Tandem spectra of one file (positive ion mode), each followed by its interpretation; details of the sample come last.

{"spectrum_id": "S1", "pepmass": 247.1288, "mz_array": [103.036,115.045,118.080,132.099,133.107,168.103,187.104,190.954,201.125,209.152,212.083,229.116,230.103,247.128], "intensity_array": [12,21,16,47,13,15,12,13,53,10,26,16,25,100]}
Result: Best ion formula, uncertain: C10H19N2O5+. tR 55 s.

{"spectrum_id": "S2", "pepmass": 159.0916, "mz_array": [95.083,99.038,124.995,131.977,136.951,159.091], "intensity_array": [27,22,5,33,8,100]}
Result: Best ion formula, uncertain: C10H11N2+. tR 75 s.

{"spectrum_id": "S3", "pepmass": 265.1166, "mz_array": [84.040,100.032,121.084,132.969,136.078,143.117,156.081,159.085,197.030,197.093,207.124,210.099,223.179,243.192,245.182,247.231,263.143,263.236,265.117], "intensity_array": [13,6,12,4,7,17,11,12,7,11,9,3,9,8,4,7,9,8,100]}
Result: Ion formula C11H18N2NaO4+; adduct and structure open. Another ion of the same compound would help confirm this. tR 137 s.

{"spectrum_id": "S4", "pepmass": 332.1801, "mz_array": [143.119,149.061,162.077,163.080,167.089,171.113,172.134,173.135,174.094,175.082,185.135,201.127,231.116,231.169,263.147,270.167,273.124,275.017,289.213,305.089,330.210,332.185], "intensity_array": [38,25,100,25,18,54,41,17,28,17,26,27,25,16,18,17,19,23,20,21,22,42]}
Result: Best ion formula, uncertain: C14H26N3O6+. This scan alone may not settle the call. tR 145 s.
Assigned peaks: m/z 332.185 C14H26N3O6+ (precursor); m/z 231.169 C11H23N2O3+; m/z 172.134 C9H18NO2+; m/z 171.113 C8H15N2O2+; m/z 162.077 C6H12NO4+; m/z 149.061 C9H9O2+; m/z 143.119 C7H15N2O+

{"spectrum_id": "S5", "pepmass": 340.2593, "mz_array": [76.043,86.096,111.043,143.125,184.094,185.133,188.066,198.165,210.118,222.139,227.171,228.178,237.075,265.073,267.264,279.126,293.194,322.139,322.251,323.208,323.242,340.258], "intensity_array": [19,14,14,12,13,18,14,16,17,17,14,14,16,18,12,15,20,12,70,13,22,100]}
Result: Ion formula C18H34N3O3+; adduct and structure open. This scan alone may not settle the call. tR 149 s.

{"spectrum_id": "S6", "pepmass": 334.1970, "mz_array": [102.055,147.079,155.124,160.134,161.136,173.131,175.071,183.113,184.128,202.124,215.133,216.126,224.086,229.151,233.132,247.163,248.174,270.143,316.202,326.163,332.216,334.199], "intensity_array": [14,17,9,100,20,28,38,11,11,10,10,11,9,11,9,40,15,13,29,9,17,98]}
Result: C14H28N3O6+; most likely C14H27N3O6 as [M+H]+. No structure assigned. Likely class: Polypeptides. This scan alone may not settle the call. tR 155 s.
Assigned peaks: m/z 334.199 C14H28N3O6+ (precursor); m/z 202.124 C13H16NO+; m/z 183.113 C9H15N2O2+; m/z 175.071 C6H11N2O4+; m/z 160.134 C8H18NO2+; m/z 102.055 C4H8NO2+
Candidates for C14H27N3O6 [M+H]+, with the chance of each: CCOC(=O)C(CC(C)C)NC(=O)C(CO)NC(=O)C(N)CO (in silico): 11%; none of these: 89%

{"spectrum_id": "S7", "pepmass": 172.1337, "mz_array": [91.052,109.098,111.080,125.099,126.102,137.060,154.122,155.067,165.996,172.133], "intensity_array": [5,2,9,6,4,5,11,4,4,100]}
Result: Ion formula C9H18NO2+; adduct and structure open. May be an in-source fragment. tR 155 s.

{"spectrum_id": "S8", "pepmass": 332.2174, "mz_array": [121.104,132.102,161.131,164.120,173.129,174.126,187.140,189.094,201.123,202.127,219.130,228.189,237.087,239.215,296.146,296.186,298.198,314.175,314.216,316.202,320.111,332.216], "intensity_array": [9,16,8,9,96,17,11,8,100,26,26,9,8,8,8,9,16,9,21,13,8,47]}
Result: Best ion formula, uncertain: C15H30N3O5+. tR 160 s.
Assigned peaks: m/z 332.216 C15H30N3O5+ (precursor); m/z 201.123 C9H17N2O3+; m/z 173.129 C8H17N2O2+; m/z 132.102 C6H14NO2+
Candidates for C15H29N3O5 [M+H]+, with the chance of each: Ser-Leu-Leu, CC(C)CC(NC(=O)C(CC(C)C)NC(=O)C(N)CO)C(=O)O: 19%; Ser-Ile-Ile, CCC(C)C(NC(=O)C(NC(=O)C(N)CO)C(C)CC)C(=O)O: 10%; Ser-Ile-Leu, CCC(C)C(NC(=O)C(N)CO)C(=O)NC(CC(C)C)C(=O)O: 8%; Ser-Leu-Ile, CCC(C)C(NC(=O)C(CC(C)C)NC(=O)C(N)CO)C(=O)O: 7%; Thr-Val-Leu, CC(C)CC(NC(=O)C(NC(=O)C(N)C(C)O)C(C)C)C(=O)O: 7%; none of these: 49%

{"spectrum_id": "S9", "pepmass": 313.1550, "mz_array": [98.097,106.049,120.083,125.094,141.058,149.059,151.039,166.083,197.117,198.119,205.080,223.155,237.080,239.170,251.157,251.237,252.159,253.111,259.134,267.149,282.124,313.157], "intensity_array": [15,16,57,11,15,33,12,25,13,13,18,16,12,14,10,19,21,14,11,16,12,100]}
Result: Best ion formula, uncertain: C18H21N2O3+. tR 169 s.

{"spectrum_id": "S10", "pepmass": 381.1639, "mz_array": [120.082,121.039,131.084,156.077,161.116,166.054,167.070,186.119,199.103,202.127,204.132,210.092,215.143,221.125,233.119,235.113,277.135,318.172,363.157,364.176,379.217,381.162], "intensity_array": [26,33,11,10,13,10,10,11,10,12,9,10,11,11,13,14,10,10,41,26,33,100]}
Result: Precursor loses H2O to 363.157. Fragments with one fitting formula: 120.082 C8H10N+. Often a marker: 120.082 (phenylalanine immonium); isomers are possible. tR 170 s.

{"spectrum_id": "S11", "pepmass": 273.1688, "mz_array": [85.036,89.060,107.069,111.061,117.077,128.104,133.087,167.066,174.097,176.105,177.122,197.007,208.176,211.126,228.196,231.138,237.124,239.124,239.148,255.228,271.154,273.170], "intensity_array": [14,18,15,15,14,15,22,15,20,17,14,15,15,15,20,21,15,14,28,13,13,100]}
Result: Fragments with one fitting formula: 107.069 C4H11O3+, 89.060 C4H9O2+. Often a marker: 89.060 (polyethylene glycol unit); isomers are possible. tR 172 s.

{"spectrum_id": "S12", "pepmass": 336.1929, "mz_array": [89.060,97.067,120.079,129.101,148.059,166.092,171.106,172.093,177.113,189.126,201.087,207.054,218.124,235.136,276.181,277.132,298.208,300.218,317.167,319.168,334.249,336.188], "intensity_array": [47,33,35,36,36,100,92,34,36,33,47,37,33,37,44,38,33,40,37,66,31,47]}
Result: Precursor loses NH3 to 319.168, HCl to 300.218. Fragments with one fitting formula: 89.060 C4H9O2+. Often a marker: 89.060 (polyethylene glycol unit); isomers are possible. tR 174 s.

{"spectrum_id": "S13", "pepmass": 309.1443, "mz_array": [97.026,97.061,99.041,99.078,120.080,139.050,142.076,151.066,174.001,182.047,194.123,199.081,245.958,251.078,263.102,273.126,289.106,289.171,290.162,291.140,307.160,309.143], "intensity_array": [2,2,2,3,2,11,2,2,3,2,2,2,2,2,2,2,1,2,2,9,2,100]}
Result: Precursor loses C2H6O to 263.102. tR 178 s.

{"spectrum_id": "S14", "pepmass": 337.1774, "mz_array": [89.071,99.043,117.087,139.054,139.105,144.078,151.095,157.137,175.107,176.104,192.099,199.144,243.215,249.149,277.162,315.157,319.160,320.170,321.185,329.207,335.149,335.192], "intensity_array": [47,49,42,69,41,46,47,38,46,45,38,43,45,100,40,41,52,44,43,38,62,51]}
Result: Fragments with one fitting formula: 89.071 C3H9N2O+. tR 179 s.

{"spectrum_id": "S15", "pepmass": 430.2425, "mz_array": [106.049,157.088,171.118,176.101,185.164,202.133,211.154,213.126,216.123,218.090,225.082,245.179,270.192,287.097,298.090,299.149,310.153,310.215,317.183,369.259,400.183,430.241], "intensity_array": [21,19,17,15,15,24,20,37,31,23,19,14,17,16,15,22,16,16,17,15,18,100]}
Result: Fragments with one fitting formula: 171.118 C13H15+, 106.049 C3H8NO3+. tR 180 s.

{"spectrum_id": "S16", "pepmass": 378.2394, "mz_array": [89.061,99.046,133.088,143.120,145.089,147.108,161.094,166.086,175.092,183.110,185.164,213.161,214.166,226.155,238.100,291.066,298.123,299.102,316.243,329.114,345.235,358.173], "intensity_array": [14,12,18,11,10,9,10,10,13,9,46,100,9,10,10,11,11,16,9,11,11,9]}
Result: Fragments with one fitting formula: 89.061 C4H9O2+. tR 182 s.

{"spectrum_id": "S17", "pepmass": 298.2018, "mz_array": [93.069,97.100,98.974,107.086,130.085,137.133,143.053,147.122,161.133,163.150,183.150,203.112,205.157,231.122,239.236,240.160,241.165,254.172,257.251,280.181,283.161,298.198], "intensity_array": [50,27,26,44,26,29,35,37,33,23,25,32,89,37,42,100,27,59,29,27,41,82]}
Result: Fragments with one fitting formula: 163.150 C12H19+, 161.133 C12H17+, 137.133 C10H17+, 107.086 C8H11+, 97.100 C7H13+. tR 184 s.

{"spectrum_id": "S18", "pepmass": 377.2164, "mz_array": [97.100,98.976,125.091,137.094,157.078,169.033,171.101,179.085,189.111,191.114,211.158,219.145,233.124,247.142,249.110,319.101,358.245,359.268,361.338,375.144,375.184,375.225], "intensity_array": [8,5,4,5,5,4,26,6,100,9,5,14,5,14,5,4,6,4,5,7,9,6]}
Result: Best ion formula, uncertain: C18H33O8+. tR 187 s.
Assigned peaks: m/z 189.111 C9H17O4+; m/z 179.085 C14H11+; m/z 171.101 C9H15O3+

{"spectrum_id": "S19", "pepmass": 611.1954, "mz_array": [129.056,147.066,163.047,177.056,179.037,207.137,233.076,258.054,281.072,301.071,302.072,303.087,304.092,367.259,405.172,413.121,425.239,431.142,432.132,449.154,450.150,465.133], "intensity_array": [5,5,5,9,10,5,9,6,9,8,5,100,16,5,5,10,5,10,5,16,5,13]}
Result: Tentatively Hesperidin, COc1ccc(C2CC(=O)c3c(O)cc(OC4OC(COC5OC(C)C(O)C(O)C5O)C(O)C(O)C4O)cc3O2)cc1O or a related isomer (C28H34O15, [M+H]+). Likely class: Flavonoids. tR 187 s.
Assigned peaks: m/z 431.142 C15H27O14+; m/z 413.121 C22H21O8+; m/z 405.172 C25H25O5+; m/z 303.087 C16H15O6+; m/z 301.071 C16H13O6+; m/z 207.137 C13H19O2+; m/z 177.056 C10H9O3+; m/z 147.066 C6H11O4+; m/z 129.056 C6H9O3+
Candidates for C28H34O15 [M+H]+, with the chance of each: Hesperidin, COc1ccc(C2CC(=O)c3c(O)cc(OC4OC(COC5OC(C)C(O)C(O)C5O)C(O)C(O)C4O)cc3O2)cc1O: 64%; Clematin, COc1cc(C2CC(=O)c3c(O)cc(OC4OC(COC5OC(C)C(O)C(O)C5O)C(O)C(O)C4O)cc3O2)ccc1O: 4%; Neohesperidin, COc1ccc(C2CC(=O)c3c(O)cc(OC4OC(CO)C(O)C(O)C4OC4OC(C)C(O)C(O)C4O)cc3O2)cc1O: 4%; COc1ccc(C=CC(=O)c2c(O)cc(OC3OC(CO)C(O)C(O)C3OC3OC(C)C(O)C(O)C3O)cc2O)cc1O: 3%; none of these: 25%

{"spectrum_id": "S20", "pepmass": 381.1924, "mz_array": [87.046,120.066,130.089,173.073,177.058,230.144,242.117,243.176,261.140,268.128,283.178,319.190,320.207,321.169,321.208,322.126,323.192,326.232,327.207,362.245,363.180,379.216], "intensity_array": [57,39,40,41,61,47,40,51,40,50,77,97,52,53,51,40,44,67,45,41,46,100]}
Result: Fragments with one fitting formula: 120.066 C4H10NO3+, 87.046 C4H7O2+. tR 190 s.

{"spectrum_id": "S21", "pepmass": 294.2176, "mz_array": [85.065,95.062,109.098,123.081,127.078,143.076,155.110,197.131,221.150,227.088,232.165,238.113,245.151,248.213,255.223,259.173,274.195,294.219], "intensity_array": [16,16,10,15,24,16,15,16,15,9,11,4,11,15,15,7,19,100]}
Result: Precursor loses CH2O2 to 248.213. Fragments with one fitting formula: 95.062 C5H7N2+. tR 191 s.

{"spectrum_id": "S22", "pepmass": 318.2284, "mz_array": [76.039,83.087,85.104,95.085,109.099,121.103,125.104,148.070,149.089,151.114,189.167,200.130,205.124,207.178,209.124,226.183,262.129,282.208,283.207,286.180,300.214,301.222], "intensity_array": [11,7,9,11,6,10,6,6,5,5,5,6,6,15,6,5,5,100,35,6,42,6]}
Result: Best ion formula, uncertain: C16H32NO5+. This scan alone may not settle the call. tR 198 s.
Assigned peaks: m/z 282.208 C16H28NO3+ loss of 2 H2O; m/z 205.124 C13H17O2+; m/z 200.130 C10H18NO3+; m/z 121.103 C9H13+; m/z 95.085 C7H11+; m/z 83.087 C6H11+; m/z 76.039 C2H6NO2+

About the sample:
Organism: Homo sapiens
Mass spectrometer: maXis
Preparation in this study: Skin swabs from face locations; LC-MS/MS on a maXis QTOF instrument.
Sample metadata: material: facial skin swab; treatment: Colgate facial cleanser; time: day 14, 0 hours after use
Study: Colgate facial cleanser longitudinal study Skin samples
